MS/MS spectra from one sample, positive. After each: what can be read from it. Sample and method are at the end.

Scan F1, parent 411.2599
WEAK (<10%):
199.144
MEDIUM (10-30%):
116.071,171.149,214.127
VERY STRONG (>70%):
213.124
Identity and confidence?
Likely CC(C)C(N)C(=O)NC(C(=O)N1CCCC1C(=O)N1CCCC1C(=O)O)C(C)C or a close isomer (C20H34N4O5, [M+H]+). Likely class: Polypeptides. RT = 1.9 min.
Chance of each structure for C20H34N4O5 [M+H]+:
- CC(C)C(N)C(=O)NC(C(=O)N1CCCC1C(=O)N1CCCC1C(=O)O)C(C)C, p=0.78
- none of these, p=0.22
Peak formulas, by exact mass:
- m/z 213.124 C10H17N2O3+ (C10H18N2O2 lost)
- m/z 171.149 C9H19N2O+
- m/z 116.071 C5H10NO2+

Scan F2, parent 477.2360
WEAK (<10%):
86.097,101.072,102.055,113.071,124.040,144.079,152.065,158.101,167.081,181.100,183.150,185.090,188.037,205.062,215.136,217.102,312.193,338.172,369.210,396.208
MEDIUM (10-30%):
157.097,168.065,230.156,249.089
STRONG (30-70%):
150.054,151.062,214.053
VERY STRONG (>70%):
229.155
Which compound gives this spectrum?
C20H37N4O7S+; most likely C20H36N4O7S as [M+H]+. No structure assigned. Likely class: Polypeptides. RT = 1.9 min.
Chance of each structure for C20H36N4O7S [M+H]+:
- CCC(C)C(NC(=O)C1CCCN1C(=O)C(CCS(C)=O)NC(=O)C(N)C(C)O)C(=O)O (in silico), p=0.08
- CC(C)CC(NC(=O)C1CCCN1C(=O)C(CCS(C)=O)NC(=O)C(N)C(C)O)C(=O)O (in silico), p=0.03
- none of these, p=0.89
Peak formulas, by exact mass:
- m/z 229.155 C11H21N2O3+
- m/z 214.053 C9H12NO3S+
- m/z 183.150 C10H19N2O+
- m/z 168.065 C8H10NO3+
- m/z 167.081 C8H11N2O2+
- m/z 157.097 C7H13N2O2+
- m/z 150.054 C8H8NO2+
- m/z 144.079 C10H10N+
- m/z 124.040 C6H6NO2+
- m/z 113.071 C5H9N2O+

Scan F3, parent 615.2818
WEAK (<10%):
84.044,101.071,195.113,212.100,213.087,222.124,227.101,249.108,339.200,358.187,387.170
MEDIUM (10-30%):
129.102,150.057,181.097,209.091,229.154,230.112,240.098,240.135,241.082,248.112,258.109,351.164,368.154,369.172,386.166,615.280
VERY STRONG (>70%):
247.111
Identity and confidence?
C26H43N6O9S+; most likely C26H42N6O9S as [M+H]+. No structure assigned. RT = 1.9 min.
Chance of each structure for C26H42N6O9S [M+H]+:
- CSCCC(NC(=O)C1CCCN1C(=O)C(CCC(=O)O)NC(=O)C(CCCCN)NC(=O)C1CCC(=O)N1)C(=O)O (in silico), p=0.17
- none of these, p=0.83
Peak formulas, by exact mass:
- m/z 615.280 C26H43N6O9S+ (precursor)
- m/z 240.098 C10H14N3O4+
- m/z 229.154 C11H21N2O3+
- m/z 222.124 C11H16N3O2+
- m/z 209.091 C10H13N2O3+
- m/z 195.113 C10H15N2O2+
- m/z 181.097 C9H13N2O2+
- m/z 150.057 C5H12NO2S+
- m/z 129.102 C6H13N2O+
- m/z 101.071 C4H9N2O+
- m/z 84.044 C4H6NO+

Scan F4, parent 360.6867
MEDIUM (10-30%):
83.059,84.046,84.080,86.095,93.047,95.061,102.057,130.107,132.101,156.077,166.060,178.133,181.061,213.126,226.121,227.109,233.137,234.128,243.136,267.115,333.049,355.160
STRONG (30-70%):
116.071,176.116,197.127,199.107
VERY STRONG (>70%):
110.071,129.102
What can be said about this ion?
Fragments with one fitting formula: 116.071 C5H10NO2+, 86.095 C5H12N+, 84.080 C5H10N+, 84.046 C4H6NO+. RT = 1.9 min

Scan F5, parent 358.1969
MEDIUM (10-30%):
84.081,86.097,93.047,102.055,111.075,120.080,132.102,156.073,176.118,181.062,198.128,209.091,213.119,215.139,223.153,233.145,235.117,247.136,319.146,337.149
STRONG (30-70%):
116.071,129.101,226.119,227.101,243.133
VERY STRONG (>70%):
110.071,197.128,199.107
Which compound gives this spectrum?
C16H28N3O6+; most likely C16H27N3O6 as [M+H]+. No structure assigned. RT = 1.9 min.
Chance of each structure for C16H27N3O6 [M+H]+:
- Pro-Glu-Ile, CCC(C)C(NC(=O)C(CCC(=O)O)NC(=O)C1CCCN1)C(=O)O, p=0.11
- none of these, p=0.89
Peak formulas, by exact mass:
- m/z 243.133 C11H19N2O4+ (C5H9NO2 lost)
- m/z 235.117 C10H19O6+ (C6H9N3 lost)
- m/z 227.101 C10H15N2O4+ (C6H13NO2 lost)
- m/z 226.119 C10H16N3O3+ (C6H12O3 lost)
- m/z 223.153 C10H23O5+ (C6H5N3O lost)
- m/z 215.139 C10H19N2O3+ (C6H9NO3 lost)
- m/z 209.091 C10H13N2O3+ (C6H15NO3 lost)
- m/z 199.107 C9H15N2O3+ (C7H13NO3 lost)
- m/z 197.128 C10H17N2O2+ (C6H11NO4 lost)
- m/z 181.062 C8H9N2O3+ (C8H19NO3 lost)
- m/z 176.118 C10H14N3+ (C6H14O6 lost)
- m/z 132.102 C6H14NO2+
- m/z 129.101 C6H13N2O+
- m/z 120.080 C8H10N+
- m/z 116.071 C5H10NO2+
- m/z 110.071 C5H8N3+
- m/z 102.055 C4H8NO2+
- m/z 86.097 C5H12N+
- m/z 84.081 C5H10N+

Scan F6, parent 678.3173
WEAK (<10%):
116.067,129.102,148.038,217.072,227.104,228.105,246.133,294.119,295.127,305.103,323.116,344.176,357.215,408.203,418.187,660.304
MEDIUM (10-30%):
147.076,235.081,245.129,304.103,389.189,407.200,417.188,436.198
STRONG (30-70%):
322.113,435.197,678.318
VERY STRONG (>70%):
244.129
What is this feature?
Best ion formula, uncertain: C29H44N9O10+. RT = 2.0 min.
Peak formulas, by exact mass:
- m/z 678.318 C29H44N9O10+ (precursor)
- m/z 660.304 C29H42N9O9+ (H2O lost)
- m/z 129.102 C6H13N2O+

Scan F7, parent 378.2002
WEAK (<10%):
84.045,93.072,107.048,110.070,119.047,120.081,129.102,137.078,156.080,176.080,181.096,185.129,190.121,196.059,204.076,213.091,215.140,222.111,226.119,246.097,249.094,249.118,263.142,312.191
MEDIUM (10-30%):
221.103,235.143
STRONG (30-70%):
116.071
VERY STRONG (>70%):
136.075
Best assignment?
Likely Tyr-Val-Pro, CC(C)C(NC(=O)C(N)Cc1ccc(O)cc1)C(=O)N1CCCC1C(=O)O or a close isomer (C19H27N3O5, [M+H]+). Likely class: Carboxylic acids and derivatives. RT = 2.0 min.
Chance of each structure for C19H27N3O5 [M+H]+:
- Tyr-Val-Pro, CC(C)C(NC(=O)C(N)Cc1ccc(O)cc1)C(=O)N1CCCC1C(=O)O, p=0.74
- none of these, p=0.26
Peak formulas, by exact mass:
- m/z 249.094 C17H13O2+ (C2H15N3O3 lost)
- m/z 235.143 C13H19N2O2+ (C6H9NO3 lost)
- m/z 196.059 C9H10NO4+ (C10H18N2O lost)
- m/z 190.121 C12H16NO+ (C7H12N2O4 lost)
- m/z 156.080 C11H10N+
- m/z 136.075 C8H10NO+
- m/z 129.102 C6H13N2O+
- m/z 120.081 C8H10N+
- m/z 119.047 C3H7N2O3+
- m/z 116.071 C5H10NO2+
- m/z 110.070 C5H8N3+
- m/z 84.045 C4H6NO+

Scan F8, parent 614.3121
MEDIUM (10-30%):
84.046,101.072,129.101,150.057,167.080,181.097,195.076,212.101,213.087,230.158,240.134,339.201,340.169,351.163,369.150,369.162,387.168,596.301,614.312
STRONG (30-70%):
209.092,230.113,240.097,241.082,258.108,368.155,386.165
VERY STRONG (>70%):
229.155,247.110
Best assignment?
C26H44N7O10+; most likely C26H43N7O10 as [M+H]+. No structure assigned. Likely class: Polypeptides. RT = 2.0 min.
Peak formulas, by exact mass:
- m/z 614.312 C26H44N7O10+ (precursor)
- m/z 596.301 C26H42N7O9+ (H2O lost)
- m/z 240.134 C11H18N3O3+
- m/z 229.155 C11H21N2O3+
- m/z 209.092 C10H13N2O3+
- m/z 195.076 C9H11N2O3+
- m/z 181.097 C9H13N2O2+
- m/z 129.101 C6H13N2O+
- m/z 101.072 C4H9N2O+
- m/z 84.046 C4H6NO+

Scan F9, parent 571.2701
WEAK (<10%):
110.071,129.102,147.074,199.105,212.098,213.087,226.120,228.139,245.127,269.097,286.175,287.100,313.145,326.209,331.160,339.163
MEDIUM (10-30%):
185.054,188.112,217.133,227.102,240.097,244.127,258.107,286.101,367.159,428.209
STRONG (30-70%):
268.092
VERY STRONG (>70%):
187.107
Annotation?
Best ion formula, uncertain: C24H39N6O10+. Another ion of the same compound would help confirm this. RT = 2.0 min.
Peak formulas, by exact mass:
- m/z 228.139 C15H18NO+
- m/z 226.120 C10H16N3O3+
- m/z 217.133 C13H17N2O+
- m/z 199.105 C4H15N4O5+
- m/z 187.107 C8H15N2O3+
- m/z 129.102 C6H13N2O+
- m/z 110.071 C5H8N3+

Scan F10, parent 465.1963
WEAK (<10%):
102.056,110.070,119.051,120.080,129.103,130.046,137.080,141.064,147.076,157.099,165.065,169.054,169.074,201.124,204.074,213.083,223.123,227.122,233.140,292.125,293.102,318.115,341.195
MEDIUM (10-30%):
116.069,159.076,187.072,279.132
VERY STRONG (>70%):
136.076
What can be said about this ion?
C21H29N4O8+; most likely C21H28N4O8 as [M+H]+. No structure assigned. This scan alone may not settle the call. RT = 2.0 min.
Peak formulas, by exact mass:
- m/z 293.102 C15H17O6+ (C6H12N4O2 lost)
- m/z 227.122 C7H19N2O6+
- m/z 223.123 C15H15N2+
- m/z 213.083 C4H13N4O6+
- m/z 201.124 C9H17N2O3+
- m/z 187.072 C7H11N2O4+
- m/z 165.065 C8H9N2O2+
- m/z 159.076 C6H11N2O3+
- m/z 147.076 C5H11N2O3+
- m/z 136.076 C8H10NO+
- m/z 129.103 C6H13N2O+
- m/z 120.080 C8H10N+
- m/z 119.051 C8H7O+
- m/z 110.070 C5H8N3+
- m/z 102.056 C4H8NO2+

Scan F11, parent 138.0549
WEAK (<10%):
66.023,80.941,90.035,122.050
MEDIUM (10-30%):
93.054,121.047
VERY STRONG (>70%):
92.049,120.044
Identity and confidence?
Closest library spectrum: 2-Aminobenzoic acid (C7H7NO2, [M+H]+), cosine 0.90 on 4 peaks; too weak to name it. Ranked ion formulas (unconfirmed): C7H8NO2+ 0.90. Top candidate: [M+H]+ of C7H7NO2. Assuming C7H8NO2+: peaks explained: 120.044 C7H6NO+, 92.049 C6H6N+. Mass differences fit H2O to 120.044, CH2O2 to 92.049. RT = 2.1 min

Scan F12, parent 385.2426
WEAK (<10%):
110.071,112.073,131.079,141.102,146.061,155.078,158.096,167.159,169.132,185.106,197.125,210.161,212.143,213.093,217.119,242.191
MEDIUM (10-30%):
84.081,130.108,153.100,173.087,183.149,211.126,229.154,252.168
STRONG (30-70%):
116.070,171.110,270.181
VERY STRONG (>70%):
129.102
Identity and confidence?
Best ion formula, uncertain: C18H33N4O5+. RT = 2.1 min.
Peak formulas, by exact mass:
- m/z 270.181 C13H24N3O3+ (C5H9NO2 lost)
- m/z 242.191 C17H24N+ (CH9N3O5 lost)
- m/z 229.154 C11H21N2O3+ (C7H12N2O2 lost)
- m/z 217.119 C9H17N2O4+ (C9H16N2O lost)
- m/z 212.143 C15H18N+ (C3H15N3O5 lost)
- m/z 210.161 C11H20N3O+ (C7H13NO4 lost)
- m/z 197.125 C5H17N4O4+ (C13H16O lost)
- m/z 185.106 C12H13N2+
- m/z 183.149 C10H19N2O+
- m/z 169.132 C9H17N2O+
- m/z 158.096 C11H12N+
- m/z 146.061 C9H8NO+
- m/z 141.102 C7H13N2O+
- m/z 129.102 C6H13N2O+
- m/z 110.071 C5H8N3+
- m/z 84.081 C5H10N+

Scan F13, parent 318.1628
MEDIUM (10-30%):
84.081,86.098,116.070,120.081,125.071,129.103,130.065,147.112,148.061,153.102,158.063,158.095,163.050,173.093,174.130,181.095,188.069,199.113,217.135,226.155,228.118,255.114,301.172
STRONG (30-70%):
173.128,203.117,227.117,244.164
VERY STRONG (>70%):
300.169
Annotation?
Best ion formula, uncertain: C13H24N3O6+. This scan alone may not settle the call. RT = 2.1 min.
Peak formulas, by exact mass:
- m/z 244.164 C11H22N3O3+ (C2H2O3 lost)
- m/z 228.118 C6H18N3O6+ (C7H6 lost)
- m/z 226.155 C11H20N3O2+ (C2H4O4 lost)
- m/z 203.117 C12H15N2O+ (CH9NO5 lost)
- m/z 173.128 C8H17N2O2+ (C5H7NO4 lost)
- m/z 173.093 C7H13N2O3+ (C6H11NO3 lost)
- m/z 163.050 C8H7N2O2+ (C5H17NO4 lost)
- m/z 158.095 C11H12N+ (C2H12N2O6 lost)
- m/z 153.102 C8H13N2O+ (C5H11NO5 lost)
- m/z 148.061 C5H10NO4+ (C8H14N2O2 lost)
- m/z 147.112 C6H15N2O2+ (C7H9NO4 lost)
- m/z 130.065 C9H8N+ (C4H16N2O6 lost)
- m/z 129.103 C6H13N2O+ (C7H11NO5 lost)
- m/z 125.071 C6H9N2O+ (C7H15NO5 lost)
- m/z 120.081 C8H10N+ (C5H14N2O6 lost)
- m/z 116.070 C5H10NO2+
- m/z 86.098 C5H12N+
- m/z 84.081 C5H10N+

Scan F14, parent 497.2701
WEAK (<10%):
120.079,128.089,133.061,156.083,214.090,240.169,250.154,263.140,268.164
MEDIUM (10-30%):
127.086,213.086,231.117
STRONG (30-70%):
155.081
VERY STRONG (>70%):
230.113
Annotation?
[M+H]+ of C22H36N6O7; a weak lead is CCC(C)C(NC(=O)C1CCCN1C(=O)CN)C(=O)N1CCCC1C(=O)NC(CC(N)=O)C(=O)O or something close to it. Likely class: Polypeptides. RT = 2.2 min.
Chance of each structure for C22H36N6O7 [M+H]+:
- CCC(C)C(NC(=O)C1CCCN1C(=O)CN)C(=O)N1CCCC1C(=O)NC(CC(N)=O)C(=O)O, p=0.30
- CC(C)CC(NC(=O)C1CCCN1C(=O)CN)C(=O)N1CCCC1C(=O)NC(CC(N)=O)C(=O)O (in silico), p=0.10
- none of these, p=0.60
Peak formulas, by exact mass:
- m/z 230.113 C9H16N3O4+
- m/z 155.081 C7H11N2O2+
- m/z 133.061 C4H9N2O3+
- m/z 127.086 C6H11N2O+

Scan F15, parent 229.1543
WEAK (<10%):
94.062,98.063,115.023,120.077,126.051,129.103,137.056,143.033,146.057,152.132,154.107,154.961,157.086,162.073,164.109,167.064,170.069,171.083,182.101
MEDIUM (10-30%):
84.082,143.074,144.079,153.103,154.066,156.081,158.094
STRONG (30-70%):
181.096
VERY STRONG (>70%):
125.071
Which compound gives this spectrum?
Best ion formula, uncertain: C11H21N2O3+. This scan alone may not settle the call. RT = 2.2 min.
Peak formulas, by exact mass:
- m/z 181.096 C9H13N2O2+ (C2H8O lost)
- m/z 157.086 C8H13O3+ (C3H8N2 lost)
- m/z 153.103 C8H13N2O+ (C3H8O2 lost)
- m/z 129.103 C6H13N2O+ (C5H8O2 lost)
- m/z 125.071 C6H9N2O+ (C5H12O2 lost)
- m/z 84.082 C5H10N+ (C6H11NO3 lost)

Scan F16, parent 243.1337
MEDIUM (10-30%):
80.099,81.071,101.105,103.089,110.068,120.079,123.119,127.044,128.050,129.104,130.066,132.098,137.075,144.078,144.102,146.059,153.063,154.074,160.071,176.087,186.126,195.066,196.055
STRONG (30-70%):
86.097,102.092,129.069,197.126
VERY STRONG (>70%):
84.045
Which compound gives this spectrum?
Best ion formula, uncertain: C11H19N2O4+. Likely class: Carboxylic acids and derivatives. RT = 2.2 min.
Chance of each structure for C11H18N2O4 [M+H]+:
- Pyroglutamylleucine, CC(C)CC(NC(=O)C1CCC(=O)N1)C(=O)O, p=0.14
- none of these, p=0.86
Peak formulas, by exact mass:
- m/z 146.059 C9H8NO+ (C2H11NO3 lost)
- m/z 144.102 C7H14NO2+ (C4H5NO2 lost)
- m/z 130.066 C9H8N+ (C2H11NO4 lost)
- m/z 129.069 C10H9+ (CH10N2O4 lost)
- m/z 128.050 C9H6N+ (C2H13NO4 lost)
- m/z 102.092 C5H12NO+ (C6H7NO3 lost)
- m/z 86.097 C5H12N+ (C6H7NO4 lost)
- m/z 84.045 C4H6NO+ (C7H13NO3 lost)
- m/z 81.071 C6H9+ (C5H10N2O4 lost)

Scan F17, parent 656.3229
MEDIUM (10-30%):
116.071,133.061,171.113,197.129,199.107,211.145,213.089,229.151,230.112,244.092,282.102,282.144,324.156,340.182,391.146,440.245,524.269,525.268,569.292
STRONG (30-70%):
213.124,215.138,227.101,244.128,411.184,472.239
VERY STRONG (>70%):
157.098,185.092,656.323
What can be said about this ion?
C28H46N7O11+; most likely C28H45N7O11 as [M+H]+. No structure assigned. Likely class: Polypeptides. RT = 2.3 min.
Chance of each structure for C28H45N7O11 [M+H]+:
- CCC(C)C(NC(=O)C(CCC(=O)O)NC(=O)C1CCCN1C(=O)C1CCCN1C(=O)C(N)CO)C(=O)NC(CC(N)=O)C(=O)O, p=0.27
- none of these, p=0.73
Peak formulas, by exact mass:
- m/z 656.323 C28H46N7O11+ (precursor)
- m/z 569.292 C25H41N6O9+ (C3H5NO2 lost)
- m/z 215.138 C10H19N2O3+
- m/z 213.124 C10H17N2O3+
- m/z 211.145 C11H19N2O2+
- m/z 197.129 C10H17N2O2+
- m/z 185.092 C8H13N2O3+
- m/z 171.113 C8H15N2O2+
- m/z 157.098 C7H13N2O2+
- m/z 133.061 C4H9N2O3+
- m/z 116.071 C5H10NO2+

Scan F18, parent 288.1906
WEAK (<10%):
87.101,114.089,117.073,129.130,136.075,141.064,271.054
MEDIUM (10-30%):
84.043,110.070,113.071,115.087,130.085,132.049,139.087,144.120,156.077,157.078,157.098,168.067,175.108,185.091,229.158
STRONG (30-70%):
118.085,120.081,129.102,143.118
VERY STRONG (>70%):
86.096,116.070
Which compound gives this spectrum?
C13H26N3O4+; most likely C13H25N3O4 as [M+H]+. No structure assigned. This scan alone may not settle the call. RT = 2.4 min.
Chance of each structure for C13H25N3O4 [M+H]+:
- Ile-Gly-Val, CCC(C)C(N)C(=O)NCC(=O)NC(C(=O)O)C(C)C, p=0.11
- none of these, p=0.89
Peak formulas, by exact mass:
- m/z 185.091 C8H13N2O3+ (C5H13NO lost)
- m/z 175.108 C7H15N2O3+ (C6H11NO lost)
- m/z 157.098 C7H13N2O2+ (C6H13NO2 lost)
- m/z 157.078 C10H9N2+ (C3H17NO4 lost)
- m/z 156.077 C6H10N3O2+ (C7H16O2 lost)
- m/z 143.118 C7H15N2O+ (C6H11NO3 lost)
- m/z 141.064 C6H9N2O2+ (C7H17NO2 lost)
- m/z 139.087 C7H11N2O+ (C6H15NO3 lost)
- m/z 136.075 C8H10NO+ (C5H16N2O3 lost)
- m/z 130.085 C6H12NO2+ (C7H14N2O2 lost)
- m/z 129.102 C6H13N2O+ (C7H13NO3 lost)
- m/z 120.081 C8H10N+ (C5H16N2O4 lost)
- m/z 118.085 C5H12NO2+ (C8H14N2O2 lost)
- m/z 116.070 C5H10NO2+ (C8H16N2O2 lost)
- m/z 115.087 C5H11N2O+ (C8H15NO3 lost)
- m/z 113.071 C5H9N2O+ (C8H17NO3 lost)
- m/z 110.070 C5H8N3+ (C8H18O4 lost)
- m/z 86.096 C5H12N+
- m/z 84.043 C4H6NO+

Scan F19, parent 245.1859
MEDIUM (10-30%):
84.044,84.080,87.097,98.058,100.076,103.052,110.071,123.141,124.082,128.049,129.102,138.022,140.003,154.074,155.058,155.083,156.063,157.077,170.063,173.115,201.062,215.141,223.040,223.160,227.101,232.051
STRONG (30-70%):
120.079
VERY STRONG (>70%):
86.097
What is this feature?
Best ion formula, uncertain: C12H25N2O3+. Likely class: Carboxylic acids and derivatives. RT = 2.4 min.
Peak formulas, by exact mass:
- m/z 215.141 C10H19N2O3+ (C2H6 lost)
- m/z 129.102 C6H13N2O+ (C6H12O2 lost)
- m/z 120.079 C8H10N+ (C4H15NO3 lost)
- m/z 103.052 C3H7N2O2+ (C9H18O lost)
- m/z 100.076 C5H10NO+ (C7H15NO2 lost)
- m/z 98.058 C5H8NO+ (C7H17NO2 lost)
- m/z 86.097 C5H12N+ (C7H13NO3 lost)
- m/z 84.080 C5H10N+ (C7H15NO3 lost)
- m/z 84.044 C4H6NO+ (C8H19NO2 lost)

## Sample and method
Source given for the study: environmental samples
MS platform: maXis
Preparation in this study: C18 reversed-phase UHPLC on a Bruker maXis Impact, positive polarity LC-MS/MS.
Material: bacterial isolate
Setting: cave
Data set: Cave Bacteria Metabolic Profiling
